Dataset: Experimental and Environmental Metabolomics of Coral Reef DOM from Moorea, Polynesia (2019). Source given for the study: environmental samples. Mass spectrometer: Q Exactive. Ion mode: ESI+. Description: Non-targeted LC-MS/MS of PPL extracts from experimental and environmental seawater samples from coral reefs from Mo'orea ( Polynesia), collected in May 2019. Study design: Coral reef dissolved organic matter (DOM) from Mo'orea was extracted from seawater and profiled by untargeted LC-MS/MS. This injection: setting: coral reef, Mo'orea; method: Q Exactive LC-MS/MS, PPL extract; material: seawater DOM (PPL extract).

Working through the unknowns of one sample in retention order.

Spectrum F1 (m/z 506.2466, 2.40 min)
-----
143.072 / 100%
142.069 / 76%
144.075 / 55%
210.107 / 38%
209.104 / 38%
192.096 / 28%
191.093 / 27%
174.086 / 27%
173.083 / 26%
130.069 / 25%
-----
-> Fragments with one fitting formula: 173.083 C9H9N4+.

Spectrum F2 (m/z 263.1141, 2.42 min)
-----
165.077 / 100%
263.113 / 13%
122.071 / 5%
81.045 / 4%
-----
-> Best ion formula, uncertain: C12H15N4O3+. (p = 0.59).
Annotated peaks: 122.071: C6H8N3+; 165.077: C7H9N4O+; 263.113: precursor

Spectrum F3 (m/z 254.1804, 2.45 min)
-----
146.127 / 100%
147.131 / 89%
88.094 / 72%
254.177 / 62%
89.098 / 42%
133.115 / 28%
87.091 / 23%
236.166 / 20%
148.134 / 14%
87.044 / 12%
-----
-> Unassigned.

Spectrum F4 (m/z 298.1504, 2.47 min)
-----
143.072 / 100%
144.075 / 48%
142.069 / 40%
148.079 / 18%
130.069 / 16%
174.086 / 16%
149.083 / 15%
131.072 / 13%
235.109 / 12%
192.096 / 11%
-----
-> Fragments with one fitting formula: 149.083 C7H9N4+.

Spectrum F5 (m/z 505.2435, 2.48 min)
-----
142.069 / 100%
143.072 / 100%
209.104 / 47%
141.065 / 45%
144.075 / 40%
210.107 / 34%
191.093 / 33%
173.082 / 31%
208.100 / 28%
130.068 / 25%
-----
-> Fragments with one fitting formula: 173.082 C9H9N4+.

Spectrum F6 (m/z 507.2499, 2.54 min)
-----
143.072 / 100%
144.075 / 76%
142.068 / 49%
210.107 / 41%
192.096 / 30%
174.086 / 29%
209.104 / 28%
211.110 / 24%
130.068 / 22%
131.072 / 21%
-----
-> Not annotated.

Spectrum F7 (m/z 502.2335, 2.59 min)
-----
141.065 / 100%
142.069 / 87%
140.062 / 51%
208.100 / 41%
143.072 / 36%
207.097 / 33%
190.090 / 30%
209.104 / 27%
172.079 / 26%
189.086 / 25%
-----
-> Unknown.

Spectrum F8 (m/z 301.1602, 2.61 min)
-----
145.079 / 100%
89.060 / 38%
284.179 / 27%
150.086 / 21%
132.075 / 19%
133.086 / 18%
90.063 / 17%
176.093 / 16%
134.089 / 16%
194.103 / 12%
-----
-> Fragments with one fitting formula: 133.086 C6H13O3+, 89.060 C4H9O2+.

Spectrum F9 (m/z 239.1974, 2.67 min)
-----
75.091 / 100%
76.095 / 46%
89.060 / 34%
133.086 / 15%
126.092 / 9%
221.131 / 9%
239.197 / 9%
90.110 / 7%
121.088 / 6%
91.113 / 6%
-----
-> Fragments with one fitting formula: 89.060 C4H9O2+.

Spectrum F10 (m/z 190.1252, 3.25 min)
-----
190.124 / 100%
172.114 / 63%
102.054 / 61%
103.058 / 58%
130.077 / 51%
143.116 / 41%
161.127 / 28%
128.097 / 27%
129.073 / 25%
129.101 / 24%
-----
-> Mass differences fit H2O to 172.114.

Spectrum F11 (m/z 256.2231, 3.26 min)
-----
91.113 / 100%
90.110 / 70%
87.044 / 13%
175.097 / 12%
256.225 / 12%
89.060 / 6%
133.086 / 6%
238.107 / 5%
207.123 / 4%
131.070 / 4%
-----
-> No confident match or formula.

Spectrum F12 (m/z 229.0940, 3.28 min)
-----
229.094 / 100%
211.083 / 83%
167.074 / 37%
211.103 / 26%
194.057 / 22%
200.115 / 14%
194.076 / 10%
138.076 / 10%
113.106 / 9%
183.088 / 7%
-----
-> Mass differences fit H2O to 211.083, H2O + NH3 to 194.057.

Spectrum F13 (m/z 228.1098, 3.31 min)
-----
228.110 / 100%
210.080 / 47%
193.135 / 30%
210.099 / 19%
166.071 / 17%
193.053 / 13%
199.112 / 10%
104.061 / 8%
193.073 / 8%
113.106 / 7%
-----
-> Mass differences fit H2O to 210.099, H2O + NH3 to 193.073.

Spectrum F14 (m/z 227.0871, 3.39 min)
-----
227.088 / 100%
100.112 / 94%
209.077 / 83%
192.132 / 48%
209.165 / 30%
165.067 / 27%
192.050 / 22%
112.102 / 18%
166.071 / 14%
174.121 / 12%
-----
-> Mass differences fit H2O to 209.077, H2O + NH3 to 192.050.

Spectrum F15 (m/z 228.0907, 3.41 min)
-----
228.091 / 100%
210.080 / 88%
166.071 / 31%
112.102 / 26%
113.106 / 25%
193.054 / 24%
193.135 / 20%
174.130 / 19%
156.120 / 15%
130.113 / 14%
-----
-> Mass differences fit H2O to 210.080, H2O + NH3 to 193.054, H3PO4 to 130.113. Ranked ion formulas (unconfirmed): C7H18NO5S+, score 0.21.

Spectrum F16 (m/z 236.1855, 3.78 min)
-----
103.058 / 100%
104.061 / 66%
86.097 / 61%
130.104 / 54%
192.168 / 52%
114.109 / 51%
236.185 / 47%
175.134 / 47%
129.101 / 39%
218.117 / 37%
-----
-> Fragments with one fitting formula: 86.097 C5H12N+.

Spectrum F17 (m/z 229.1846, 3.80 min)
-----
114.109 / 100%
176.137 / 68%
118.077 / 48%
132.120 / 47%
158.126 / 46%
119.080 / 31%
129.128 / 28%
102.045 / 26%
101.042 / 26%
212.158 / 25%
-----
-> Mass differences fit NH3 to 212.158.

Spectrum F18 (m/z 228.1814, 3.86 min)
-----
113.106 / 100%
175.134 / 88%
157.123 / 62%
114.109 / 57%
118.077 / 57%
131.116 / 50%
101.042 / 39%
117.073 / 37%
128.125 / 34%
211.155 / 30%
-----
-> Mass differences fit NH3 to 211.155.

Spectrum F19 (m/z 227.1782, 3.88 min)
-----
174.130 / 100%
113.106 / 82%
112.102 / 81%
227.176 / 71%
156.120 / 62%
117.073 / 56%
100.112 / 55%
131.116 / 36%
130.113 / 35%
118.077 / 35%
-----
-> No annotation.

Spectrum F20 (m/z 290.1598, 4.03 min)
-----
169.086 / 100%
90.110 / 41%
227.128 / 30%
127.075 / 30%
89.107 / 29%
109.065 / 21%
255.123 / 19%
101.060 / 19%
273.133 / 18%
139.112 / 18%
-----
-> Best ion formula, uncertain: C13H24NO6+. (p = 0.81).
Annotated peaks: 101.060: C5H9O2+; 109.065: C7H9O+; 127.075: C7H11O2+; 139.112: C9H15O+; 169.086: C9H13O3+; 227.128: C12H19O4+; 255.123: C13H19O5+; 273.133: C13H21O6+

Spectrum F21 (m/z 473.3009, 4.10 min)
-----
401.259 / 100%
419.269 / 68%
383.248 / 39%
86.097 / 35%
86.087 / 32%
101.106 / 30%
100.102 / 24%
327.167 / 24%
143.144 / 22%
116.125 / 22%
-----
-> Mass differences fit 3 H2O to 419.269. Fragments with one fitting formula: 86.097 C5H12N+. Ranked ion formulas (unconfirmed): C27H41N2O5+, score 0.12.

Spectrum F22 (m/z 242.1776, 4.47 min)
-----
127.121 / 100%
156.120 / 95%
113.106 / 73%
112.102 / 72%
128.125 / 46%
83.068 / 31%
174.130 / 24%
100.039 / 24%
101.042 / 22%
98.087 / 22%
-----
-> No confident match or formula.

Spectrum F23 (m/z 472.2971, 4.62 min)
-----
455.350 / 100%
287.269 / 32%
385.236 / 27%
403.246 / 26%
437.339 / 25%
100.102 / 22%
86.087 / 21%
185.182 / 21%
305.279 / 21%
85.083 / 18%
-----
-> No confident match or formula.

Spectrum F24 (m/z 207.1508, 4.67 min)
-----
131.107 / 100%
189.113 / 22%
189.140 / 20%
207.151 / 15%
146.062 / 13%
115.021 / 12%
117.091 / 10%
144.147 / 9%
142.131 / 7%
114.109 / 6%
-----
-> Mass differences fit H2O to 189.140. Ranked ion formulas (unconfirmed): C10H24O2P+, score 0.18.

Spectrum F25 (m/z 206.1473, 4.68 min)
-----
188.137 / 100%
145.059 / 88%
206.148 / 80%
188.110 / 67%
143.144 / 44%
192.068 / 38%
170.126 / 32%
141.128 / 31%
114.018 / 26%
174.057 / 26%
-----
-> Mass differences fit H2O to 188.137, 2 H2O to 170.126.

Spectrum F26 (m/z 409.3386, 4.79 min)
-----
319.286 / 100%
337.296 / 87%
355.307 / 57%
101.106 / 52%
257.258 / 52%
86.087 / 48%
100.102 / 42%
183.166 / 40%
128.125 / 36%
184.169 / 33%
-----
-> Mass differences fit 3 H2O to 355.307.

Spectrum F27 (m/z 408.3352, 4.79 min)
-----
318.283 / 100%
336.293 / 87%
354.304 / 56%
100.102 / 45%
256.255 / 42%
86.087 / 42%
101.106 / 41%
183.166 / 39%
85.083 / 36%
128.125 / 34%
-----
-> Mass differences fit 3 H2O to 354.304.

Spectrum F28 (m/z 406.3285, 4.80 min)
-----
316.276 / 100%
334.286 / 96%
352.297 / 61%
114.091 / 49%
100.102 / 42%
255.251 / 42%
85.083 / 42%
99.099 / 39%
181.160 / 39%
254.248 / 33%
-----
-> Mass differences fit 3 H2O to 352.297. Fragments with one fitting formula: 114.091 C6H12NO+.

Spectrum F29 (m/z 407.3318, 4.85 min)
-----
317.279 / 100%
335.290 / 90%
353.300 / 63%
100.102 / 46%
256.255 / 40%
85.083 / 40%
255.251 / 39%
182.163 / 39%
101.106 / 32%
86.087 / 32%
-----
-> Mass differences fit 3 H2O to 353.300.

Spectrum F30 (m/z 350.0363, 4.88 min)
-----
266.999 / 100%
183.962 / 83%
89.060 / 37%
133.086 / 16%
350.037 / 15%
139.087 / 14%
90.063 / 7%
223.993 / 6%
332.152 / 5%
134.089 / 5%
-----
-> Reads as siloxane background ion. (p = 0.95)

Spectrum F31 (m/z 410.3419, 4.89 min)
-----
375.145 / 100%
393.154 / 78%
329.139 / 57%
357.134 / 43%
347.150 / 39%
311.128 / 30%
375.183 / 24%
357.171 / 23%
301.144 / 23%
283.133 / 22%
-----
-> Unknown.

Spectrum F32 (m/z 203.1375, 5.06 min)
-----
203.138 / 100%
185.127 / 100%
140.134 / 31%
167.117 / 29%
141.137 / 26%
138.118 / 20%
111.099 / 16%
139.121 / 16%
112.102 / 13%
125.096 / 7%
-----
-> Mass differences fit H2O to 185.127, 2 H2O to 167.117, CH2O2 + H2O to 139.121. Fragments with one fitting formula: 125.096 C8H13O+.

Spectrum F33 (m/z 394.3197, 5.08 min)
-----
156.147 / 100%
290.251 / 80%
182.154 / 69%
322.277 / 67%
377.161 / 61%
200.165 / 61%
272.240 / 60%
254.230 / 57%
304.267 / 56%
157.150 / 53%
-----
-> No annotation.

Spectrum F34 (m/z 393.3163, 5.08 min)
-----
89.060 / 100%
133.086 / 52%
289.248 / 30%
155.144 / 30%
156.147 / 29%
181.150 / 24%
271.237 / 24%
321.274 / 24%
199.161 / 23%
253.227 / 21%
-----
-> Fragments with one fitting formula: 133.086 C6H13O3+, 89.060 C4H9O2+.
